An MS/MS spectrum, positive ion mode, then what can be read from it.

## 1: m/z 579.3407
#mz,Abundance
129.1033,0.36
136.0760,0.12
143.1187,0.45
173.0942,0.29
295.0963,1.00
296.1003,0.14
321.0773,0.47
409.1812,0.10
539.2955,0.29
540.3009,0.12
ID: Small ions: 143.1187 C7H15N2O+, 129.1033 C6H13N2O+. No confident formula. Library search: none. Retention 228 s.

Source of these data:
Source given for the study: food fermentation metagenome
MS platform: maXis
Preparation in this study: Standard ethanol extraction; C18 reversed-phase UHPLC, Bruker maXis Impact QTOF, positive polarity LC-MS/MS.
Material: European Ale Yeast
Extract: ethanol
Method: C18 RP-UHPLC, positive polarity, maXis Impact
Food category: Yeast
Project: GFOP - Food - Plate18 fermentedLQ
